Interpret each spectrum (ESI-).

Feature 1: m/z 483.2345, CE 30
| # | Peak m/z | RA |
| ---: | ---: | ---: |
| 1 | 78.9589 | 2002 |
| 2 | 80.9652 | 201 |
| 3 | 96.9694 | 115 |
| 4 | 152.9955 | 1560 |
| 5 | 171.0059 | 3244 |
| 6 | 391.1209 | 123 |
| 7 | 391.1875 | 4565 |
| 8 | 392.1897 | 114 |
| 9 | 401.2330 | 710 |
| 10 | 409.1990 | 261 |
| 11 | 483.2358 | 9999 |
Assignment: Likely formula C21H41O10P ([M-H]-, ion C21H40O10P-). Class: Glycerophospholipids. Observed at 238 s.
Assigned peaks: 483.2358: precursor; 409.1990: C18H34O8P- (loss of C3H6O2); 391.1875: C18H32O7P- (loss of C3H8O3); 171.0059: C3H8O6P-; 152.9955: C3H6O5P-; 78.9589: O3P-

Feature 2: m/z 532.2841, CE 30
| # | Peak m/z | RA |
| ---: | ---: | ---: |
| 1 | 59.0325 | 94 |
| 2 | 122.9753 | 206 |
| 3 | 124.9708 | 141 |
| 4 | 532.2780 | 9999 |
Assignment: Tentative composition C26H44NO8S-. The selected precursor is its M+2 isotope peak. Observed at 237 s.

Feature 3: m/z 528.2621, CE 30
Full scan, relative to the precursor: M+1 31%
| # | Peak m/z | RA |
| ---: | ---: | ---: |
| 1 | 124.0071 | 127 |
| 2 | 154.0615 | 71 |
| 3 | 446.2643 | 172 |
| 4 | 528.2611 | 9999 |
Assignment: Tentative composition C26H42NO8S-. A better scan would help confirm this. Observed at 232 s.

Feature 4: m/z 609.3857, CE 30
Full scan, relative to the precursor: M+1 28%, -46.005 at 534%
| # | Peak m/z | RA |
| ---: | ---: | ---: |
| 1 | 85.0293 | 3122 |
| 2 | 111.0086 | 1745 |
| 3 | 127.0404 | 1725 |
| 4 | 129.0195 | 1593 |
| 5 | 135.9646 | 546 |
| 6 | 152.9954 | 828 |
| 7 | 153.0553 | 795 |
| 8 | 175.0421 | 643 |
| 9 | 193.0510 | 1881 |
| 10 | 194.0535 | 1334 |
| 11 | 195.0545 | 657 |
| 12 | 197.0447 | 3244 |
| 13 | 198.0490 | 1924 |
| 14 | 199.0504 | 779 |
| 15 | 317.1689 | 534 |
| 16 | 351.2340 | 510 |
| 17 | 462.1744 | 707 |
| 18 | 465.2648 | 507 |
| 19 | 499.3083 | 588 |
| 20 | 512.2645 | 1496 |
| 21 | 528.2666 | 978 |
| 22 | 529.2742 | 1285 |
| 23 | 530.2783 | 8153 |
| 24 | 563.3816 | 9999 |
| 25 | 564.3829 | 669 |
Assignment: Tentative composition C31H53N4O8-. Class: Steroids and steroid derivatives. A better scan would help confirm this. Observed at 234 s.
Assigned peaks: 563.3816: C30H51N4O6- (loss of CH2O2); 465.2648: C29H37O5-; 197.0447: C9H9O5-; 153.0553: C8H9O3-; 127.0404: C6H7O3-; 111.0086: C5H3O3-; 85.0293: C4H5O2-

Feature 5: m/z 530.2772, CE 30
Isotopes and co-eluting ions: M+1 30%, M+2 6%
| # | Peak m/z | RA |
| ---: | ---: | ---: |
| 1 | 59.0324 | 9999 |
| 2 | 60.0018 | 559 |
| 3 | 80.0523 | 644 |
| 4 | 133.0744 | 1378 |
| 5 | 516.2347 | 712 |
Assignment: Tentative composition C26H44NO8S-. A better scan would help confirm this. Much of the strong signal is not assigned to this ion. Observed at 233 s.

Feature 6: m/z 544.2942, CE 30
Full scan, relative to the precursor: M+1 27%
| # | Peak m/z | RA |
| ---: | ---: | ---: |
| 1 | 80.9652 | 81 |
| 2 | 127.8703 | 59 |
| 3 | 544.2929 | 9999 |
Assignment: Likely formula C26H45NO6S ([M+HCOO]-, ion C27H46NO8S-). Class: Steroids and steroid derivatives. Another ion of the same compound would help confirm this. Observed at 236 s.
Assigned peaks: 544.2929: precursor; 80.9652: HO3S-

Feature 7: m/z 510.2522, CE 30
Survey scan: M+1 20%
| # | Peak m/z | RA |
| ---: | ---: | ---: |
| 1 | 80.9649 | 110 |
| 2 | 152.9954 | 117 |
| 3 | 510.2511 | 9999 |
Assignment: Tentative composition C26H40NO7S-. Another ion of the same compound would help confirm this. Observed at 232 s.

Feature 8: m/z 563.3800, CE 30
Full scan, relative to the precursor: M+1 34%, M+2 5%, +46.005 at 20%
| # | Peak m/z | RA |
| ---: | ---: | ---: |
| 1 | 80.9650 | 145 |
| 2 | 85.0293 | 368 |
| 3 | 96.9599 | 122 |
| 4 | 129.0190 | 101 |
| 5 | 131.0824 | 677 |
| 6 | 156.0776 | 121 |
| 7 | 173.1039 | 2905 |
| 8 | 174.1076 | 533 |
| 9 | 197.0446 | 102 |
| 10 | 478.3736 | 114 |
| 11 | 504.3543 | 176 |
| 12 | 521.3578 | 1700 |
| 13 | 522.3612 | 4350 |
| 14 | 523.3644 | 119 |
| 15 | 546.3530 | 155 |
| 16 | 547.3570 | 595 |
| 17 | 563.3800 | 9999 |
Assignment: The ion is C30H51N4O6-. Observed at 235 s.

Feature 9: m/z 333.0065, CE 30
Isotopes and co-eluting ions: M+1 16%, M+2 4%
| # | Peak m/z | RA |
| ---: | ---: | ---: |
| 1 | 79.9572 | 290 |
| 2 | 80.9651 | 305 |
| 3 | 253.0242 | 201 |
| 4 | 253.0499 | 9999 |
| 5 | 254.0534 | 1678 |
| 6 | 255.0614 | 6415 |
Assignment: Likely formula C15H10O7S ([M-H]-, ion C15H9O7S-). Observed at 235 s.
Assigned peaks: 253.0499: C15H9O4- (loss of SO3)
Candidates for C15H10O7S [M-H]-, with the chance of each: 0.05 Daidzein 4'-sulfate, O=c1c(-c2ccc(OS(=O)(=O)O)cc2)coc2cc(O)ccc12; 0.05 (8-hydroxy-4-oxo-2-phenylchromen-7-yl) hydrogen sulfate, O=c1cc(-c2ccccc2)oc2c(O)c(OS(=O)(=O)O)ccc12; 0.03 O=c1cc(-c2ccc(OS(=O)(=O)O)c(O)c2)oc2ccccc12 (in silico); 0.87 other

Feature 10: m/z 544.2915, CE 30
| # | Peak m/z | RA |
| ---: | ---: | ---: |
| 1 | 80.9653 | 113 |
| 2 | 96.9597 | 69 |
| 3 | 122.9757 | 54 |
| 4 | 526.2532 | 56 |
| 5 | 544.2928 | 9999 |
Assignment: Tentative composition C27H46NO8S-. Another ion of the same compound would help confirm this. Observed at 237 s.
Assigned peaks: 544.2928: precursor; 122.9757: C2H3O4S-; 96.9597: HO4S-; 80.9653: HO3S-

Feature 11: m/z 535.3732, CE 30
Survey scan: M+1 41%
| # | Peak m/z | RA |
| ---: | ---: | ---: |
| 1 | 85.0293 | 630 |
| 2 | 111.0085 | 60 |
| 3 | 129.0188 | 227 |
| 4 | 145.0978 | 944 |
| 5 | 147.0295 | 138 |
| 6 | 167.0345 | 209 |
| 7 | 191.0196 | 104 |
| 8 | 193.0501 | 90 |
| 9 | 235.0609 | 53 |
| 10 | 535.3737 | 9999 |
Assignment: Likely formula C30H52N2O6 ([M-H]-, ion C30H51N2O6-). A better scan would help confirm this. Observed at 233 s.
Assigned peaks: 535.3737: precursor; 235.0609: C12H11O5-; 193.0501: C10H9O4-; 167.0345: C8H7O4-; 147.0295: C5H7O5-; 145.0978: C6H13N2O2-; 129.0188: C5H5O4-; 111.0085: C5H3O3-; 85.0293: C4H5O2-
Candidates for C30H52N2O6 [M-H]-, with the chance of each: 0.09 CC(CCC(=O)NCCCCC(N)C(=O)O)C1CCC2C3C(O)CC4CC(O)CCC4(C)C3CC(O)C12C (in silico); 0.08 Lys-CA, CC(CCC(=O)NC(CCCCN)C(=O)O)C1CCC2C3C(O)CC4CC(O)CCC4(C)C3CC(O)C12C; 0.83 other

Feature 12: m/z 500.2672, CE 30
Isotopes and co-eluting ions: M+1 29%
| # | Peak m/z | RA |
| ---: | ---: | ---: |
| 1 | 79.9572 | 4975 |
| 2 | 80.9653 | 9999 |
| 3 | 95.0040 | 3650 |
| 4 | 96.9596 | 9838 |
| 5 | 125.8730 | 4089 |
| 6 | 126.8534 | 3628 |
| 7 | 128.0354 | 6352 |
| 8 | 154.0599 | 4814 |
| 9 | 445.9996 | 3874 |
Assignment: Tentative composition C25H42NO7S-. A better scan would help confirm this. Observed at 232 s.
Assigned peaks: 128.0354: C5H6NO3-; 96.9596: HO4S-; 80.9653: HO3S-

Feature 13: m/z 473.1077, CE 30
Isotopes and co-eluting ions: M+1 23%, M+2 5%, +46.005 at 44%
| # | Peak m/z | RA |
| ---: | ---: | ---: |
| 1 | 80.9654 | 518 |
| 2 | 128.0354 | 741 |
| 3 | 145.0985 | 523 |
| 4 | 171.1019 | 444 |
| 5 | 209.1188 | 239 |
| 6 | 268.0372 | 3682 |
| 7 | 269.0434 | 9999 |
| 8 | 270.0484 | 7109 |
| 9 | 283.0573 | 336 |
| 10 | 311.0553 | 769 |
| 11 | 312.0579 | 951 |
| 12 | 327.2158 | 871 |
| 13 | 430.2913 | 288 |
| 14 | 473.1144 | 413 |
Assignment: Tentative composition C23H21O11-. This spectrum alone may not be enough to confirm it. Observed at 233 s.

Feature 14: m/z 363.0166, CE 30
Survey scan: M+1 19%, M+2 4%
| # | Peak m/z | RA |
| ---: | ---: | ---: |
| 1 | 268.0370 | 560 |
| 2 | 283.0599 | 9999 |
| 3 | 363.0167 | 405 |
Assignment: Tentative composition C16H11O8S-. Observed at 232 s.
Assigned peaks: 363.0167: precursor; 283.0599: C16H11O5- (loss of SO3)

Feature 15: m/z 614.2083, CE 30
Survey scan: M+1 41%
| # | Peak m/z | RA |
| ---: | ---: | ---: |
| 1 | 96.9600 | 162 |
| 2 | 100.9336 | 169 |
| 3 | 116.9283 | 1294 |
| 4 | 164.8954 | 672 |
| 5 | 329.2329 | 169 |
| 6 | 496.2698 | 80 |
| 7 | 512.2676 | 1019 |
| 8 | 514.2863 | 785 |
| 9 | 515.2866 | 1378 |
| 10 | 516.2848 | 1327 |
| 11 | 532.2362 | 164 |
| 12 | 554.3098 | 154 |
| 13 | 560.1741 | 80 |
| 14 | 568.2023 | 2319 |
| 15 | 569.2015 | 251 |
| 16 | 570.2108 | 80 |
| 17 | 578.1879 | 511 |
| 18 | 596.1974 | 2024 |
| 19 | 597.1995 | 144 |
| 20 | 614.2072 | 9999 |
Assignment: Losses from the precursor: H2O to 596.1974, 2 H2O to 578.1879, CH2O2 to 568.2023. Observed at 237 s.

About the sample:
Organism: Mus musculus
Mass spectrometer: Thermo Orbitrap Exploris 120
Study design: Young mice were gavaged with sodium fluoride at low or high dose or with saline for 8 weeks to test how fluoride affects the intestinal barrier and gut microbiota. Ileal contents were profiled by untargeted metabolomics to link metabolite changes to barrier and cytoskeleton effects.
Strain: C57BL/6J
Dose: 12 mg/kg
Extract: 80% methanol-water
Material: ileal contents
Treatment: sodium fluoride (gavage)
Time: 8 weeks
Study: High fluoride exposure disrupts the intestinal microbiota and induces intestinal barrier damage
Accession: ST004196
